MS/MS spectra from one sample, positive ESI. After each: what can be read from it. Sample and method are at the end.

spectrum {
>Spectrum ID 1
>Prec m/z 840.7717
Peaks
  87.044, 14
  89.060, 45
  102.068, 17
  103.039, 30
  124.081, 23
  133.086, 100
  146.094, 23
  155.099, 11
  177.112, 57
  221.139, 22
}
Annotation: Low-mass fragments fit 103.039 C4H7O3+, 89.060 C4H9O2+, 87.044 C4H7O2+. No confident formula. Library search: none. Eluted at 4.9 min.

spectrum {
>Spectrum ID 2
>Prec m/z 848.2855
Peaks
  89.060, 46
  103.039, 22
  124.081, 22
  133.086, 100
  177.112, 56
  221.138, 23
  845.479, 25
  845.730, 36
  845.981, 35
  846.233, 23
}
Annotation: Low-mass fragments fit 89.060 C4H9O2+. No confident formula. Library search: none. Eluted at 4.9 min.

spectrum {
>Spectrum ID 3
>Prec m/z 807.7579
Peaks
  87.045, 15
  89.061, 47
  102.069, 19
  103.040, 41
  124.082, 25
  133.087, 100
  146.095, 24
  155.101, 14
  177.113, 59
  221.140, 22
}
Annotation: Low-mass fragments fit 89.061 C4H9O2+, 87.045 C4H7O2+. No confident formula. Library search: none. Eluted at 4.9 min.

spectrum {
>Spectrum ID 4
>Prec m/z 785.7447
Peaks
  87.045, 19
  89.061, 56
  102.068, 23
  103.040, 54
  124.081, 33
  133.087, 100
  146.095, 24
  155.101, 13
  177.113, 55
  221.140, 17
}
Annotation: Low-mass fragments fit 89.061 C4H9O2+, 87.045 C4H7O2+. No confident formula. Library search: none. Eluted at 4.9 min.

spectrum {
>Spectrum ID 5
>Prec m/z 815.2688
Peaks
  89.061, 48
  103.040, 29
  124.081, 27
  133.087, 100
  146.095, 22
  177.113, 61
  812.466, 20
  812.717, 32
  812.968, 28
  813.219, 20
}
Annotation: Low-mass fragments fit 89.061 C4H9O2+. No confident formula. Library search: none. Eluted at 4.9 min.

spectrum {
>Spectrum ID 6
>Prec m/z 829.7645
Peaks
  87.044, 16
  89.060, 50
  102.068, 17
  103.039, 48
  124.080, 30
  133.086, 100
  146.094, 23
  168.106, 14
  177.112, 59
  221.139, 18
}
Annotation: Low-mass fragments fit 103.039 C4H7O3+, 89.060 C4H9O2+, 87.044 C4H7O2+. No confident formula. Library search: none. Eluted at 4.9 min.

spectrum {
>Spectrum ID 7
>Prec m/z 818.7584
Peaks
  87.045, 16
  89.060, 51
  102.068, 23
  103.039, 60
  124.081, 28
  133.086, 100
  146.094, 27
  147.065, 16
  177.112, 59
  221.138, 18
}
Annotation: Low-mass fragments fit 89.060 C4H9O2+, 87.045 C4H7O2+. No confident formula. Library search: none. Eluted at 4.9 min.

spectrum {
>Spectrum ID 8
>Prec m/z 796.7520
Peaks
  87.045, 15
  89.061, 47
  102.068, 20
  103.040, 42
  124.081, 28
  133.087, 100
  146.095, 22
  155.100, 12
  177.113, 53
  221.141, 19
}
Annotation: Low-mass fragments fit 89.061 C4H9O2+, 87.045 C4H7O2+. No confident formula. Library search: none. Eluted at 4.9 min.

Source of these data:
Organism: Homo sapiens
MS platform: impact
Sample metadata: clinical group: type 1 diabetes; method: C18 RP-UHPLC, positive mode, Bruker Maxis Impact; material: Urine
Dataset: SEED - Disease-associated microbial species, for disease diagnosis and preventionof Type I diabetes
